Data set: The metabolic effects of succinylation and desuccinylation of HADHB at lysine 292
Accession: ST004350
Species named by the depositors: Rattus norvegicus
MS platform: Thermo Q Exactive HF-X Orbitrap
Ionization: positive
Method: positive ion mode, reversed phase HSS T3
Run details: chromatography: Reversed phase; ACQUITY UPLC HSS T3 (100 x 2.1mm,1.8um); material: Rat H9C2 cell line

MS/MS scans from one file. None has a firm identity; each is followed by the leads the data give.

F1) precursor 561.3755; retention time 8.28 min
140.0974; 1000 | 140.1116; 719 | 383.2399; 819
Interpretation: Ion formula C28H58KO8+; adduct and structure open. Another ion of the same compound would help confirm this.

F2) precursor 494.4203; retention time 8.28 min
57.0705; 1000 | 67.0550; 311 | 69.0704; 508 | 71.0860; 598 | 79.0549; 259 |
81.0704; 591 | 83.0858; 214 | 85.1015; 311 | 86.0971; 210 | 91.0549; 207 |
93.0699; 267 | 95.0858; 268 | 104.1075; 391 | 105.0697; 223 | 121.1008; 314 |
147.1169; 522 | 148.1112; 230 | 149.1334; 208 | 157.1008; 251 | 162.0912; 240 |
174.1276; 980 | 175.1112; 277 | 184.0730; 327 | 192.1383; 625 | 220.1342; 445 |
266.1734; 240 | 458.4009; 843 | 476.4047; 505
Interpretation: Neutral losses: 2 H2O to 458.4009. Fragments with one fitting formula: 149.1334 C11H17+, 147.1169 C11H15+, 105.0697 C8H9+, 104.1075 C5H14NO+, 95.0858 C7H11+, 93.0699 C7H9+, 91.0549 C7H7+, 86.0971 C5H12N+, 85.1015 C6H13+, 83.0858 C6H11+, 81.0704 C6H9+, 79.0549 C6H7+, 71.0860 C5H11+, 69.0704 C5H9+, 67.0550 C5H7+, 57.0705 C4H9+. Commonly read as 104.1075 (choline), 91.0549 (benzyl or tropylium), though other structures fit.

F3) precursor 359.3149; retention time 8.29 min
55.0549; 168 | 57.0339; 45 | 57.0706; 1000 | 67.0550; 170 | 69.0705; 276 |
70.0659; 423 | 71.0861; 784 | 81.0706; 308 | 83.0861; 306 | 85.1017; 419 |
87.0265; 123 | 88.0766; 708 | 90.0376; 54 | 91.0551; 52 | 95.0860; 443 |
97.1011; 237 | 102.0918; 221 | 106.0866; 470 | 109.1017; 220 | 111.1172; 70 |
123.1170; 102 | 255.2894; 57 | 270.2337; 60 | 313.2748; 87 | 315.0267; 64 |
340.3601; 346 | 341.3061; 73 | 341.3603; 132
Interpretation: Fragments with one fitting formula: 123.1170 C9H15+, 111.1172 C8H15+, 109.1017 C8H13+, 106.0866 C4H12NO2+, 102.0918 C5H12NO+, 97.1011 C7H13+, 95.0860 C7H11+, 91.0551 C7H7+, 88.0766 C4H10NO+, 85.1017 C6H13+, 83.0861 C6H11+, 81.0706 C6H9+, 71.0861 C5H11+, 70.0659 C4H8N+, 69.0705 C5H9+, 67.0550 C5H7+, 57.0706 C4H9+, 55.0549 C4H7+. Commonly read as 70.0659 (proline immonium), though other structures fit.

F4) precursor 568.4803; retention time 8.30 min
55.0548; 37 | 57.0340; 73 "C3H5O+" | 57.0705; 711 "C4H9+" | 59.0496; 704 "C3H7O+" | 67.0549; 23 |
69.0704; 54 "C5H9+" | 71.0860; 1000 "C5H11+" | 72.0892; 30 | 81.0704; 66 "C6H9+" | 83.0859; 62 "C6H11+" |
89.0598; 29 | 91.0551; 26 | 95.0858; 39 | 97.1020; 49 "C7H13+" | 104.1076; 35 |
109.1017; 21 | 113.1334; 31 | 117.0915; 157 "C6H13O2+" | 119.0865; 113 "C9H11+" | 184.0731; 45 |
189.1043; 22 | 210.7800; 21 | 225.1115; 24 | 299.1466; 31 | 301.0441; 37 |
340.3537; 28 | 521.4230; 37 | 552.9908; 44
Interpretation: C30H66NO8+; most likely C30H62O8 as [M+NH4]+. No structure assigned. Likely class: Organooxygen compounds.

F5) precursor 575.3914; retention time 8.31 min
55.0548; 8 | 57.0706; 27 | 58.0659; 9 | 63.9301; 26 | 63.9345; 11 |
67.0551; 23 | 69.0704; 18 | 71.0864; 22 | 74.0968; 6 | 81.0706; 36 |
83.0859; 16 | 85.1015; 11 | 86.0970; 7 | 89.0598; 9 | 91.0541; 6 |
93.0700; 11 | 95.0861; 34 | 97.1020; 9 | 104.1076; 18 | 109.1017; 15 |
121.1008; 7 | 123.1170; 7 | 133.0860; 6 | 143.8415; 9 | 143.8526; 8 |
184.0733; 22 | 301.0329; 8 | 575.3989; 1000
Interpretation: Fragments with one fitting formula: 123.1170 C9H15+, 109.1017 C8H13+, 104.1076 C5H14NO+, 97.1020 C7H13+, 95.0861 C7H11+, 93.0700 C7H9+, 91.0541 C7H7+, 89.0598 C4H9O2+, 86.0970 C5H12N+, 85.1015 C6H13+, 83.0859 C6H11+, 81.0706 C6H9+, 74.0968 C4H12N+, 71.0864 C5H11+, 69.0704 C5H9+, 67.0551 C5H7+, 58.0659 C3H8N+, 57.0706 C4H9+, 55.0548 C4H7+. Commonly read as 104.1076 (choline), 91.0541 (benzyl or tropylium), 89.0598 (polyethylene glycol unit), though other structures fit.

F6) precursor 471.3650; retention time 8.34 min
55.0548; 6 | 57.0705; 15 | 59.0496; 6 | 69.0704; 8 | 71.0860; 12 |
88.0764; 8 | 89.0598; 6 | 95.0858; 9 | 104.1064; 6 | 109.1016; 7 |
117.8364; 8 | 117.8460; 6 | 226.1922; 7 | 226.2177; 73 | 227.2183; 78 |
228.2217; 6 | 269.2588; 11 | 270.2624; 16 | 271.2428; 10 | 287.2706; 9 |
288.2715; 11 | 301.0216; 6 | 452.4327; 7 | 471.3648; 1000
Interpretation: Ion formula C25H52NaO6+; adduct and structure open. Another ion of the same compound would help confirm this.

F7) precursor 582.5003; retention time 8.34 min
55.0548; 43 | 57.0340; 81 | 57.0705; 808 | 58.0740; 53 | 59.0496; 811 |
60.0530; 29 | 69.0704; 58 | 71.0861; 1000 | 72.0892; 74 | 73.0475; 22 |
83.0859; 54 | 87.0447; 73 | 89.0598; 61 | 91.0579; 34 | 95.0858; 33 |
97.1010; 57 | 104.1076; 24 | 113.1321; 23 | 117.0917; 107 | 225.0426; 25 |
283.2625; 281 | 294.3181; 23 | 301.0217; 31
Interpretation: Fragments with one fitting formula: 117.0917 C6H13O2+, 97.1010 C7H13+, 89.0598 C4H9O2+, 87.0447 C4H7O2+, 83.0859 C6H11+, 71.0861 C5H11+, 69.0704 C5H9+, 59.0496 C3H7O+, 57.0705 C4H9+, 57.0340 C3H5O+.

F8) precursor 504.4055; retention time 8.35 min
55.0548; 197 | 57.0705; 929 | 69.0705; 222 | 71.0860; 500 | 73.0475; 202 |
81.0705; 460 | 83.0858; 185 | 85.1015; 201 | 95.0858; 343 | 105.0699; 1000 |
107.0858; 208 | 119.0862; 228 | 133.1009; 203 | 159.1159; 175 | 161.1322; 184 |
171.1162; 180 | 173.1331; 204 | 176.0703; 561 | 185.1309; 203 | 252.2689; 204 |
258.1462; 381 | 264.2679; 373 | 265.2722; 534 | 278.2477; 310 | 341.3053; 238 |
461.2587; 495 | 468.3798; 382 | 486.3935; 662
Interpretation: Fragments with one fitting formula: 173.1331 C13H17+, 119.0862 C9H11+, 107.0858 C8H11+, 105.0699 C8H9+, 95.0858 C7H11+, 85.1015 C6H13+, 83.0858 C6H11+, 81.0705 C6H9+, 71.0860 C5H11+, 69.0705 C5H9+, 57.0705 C4H9+, 55.0548 C4H7+.
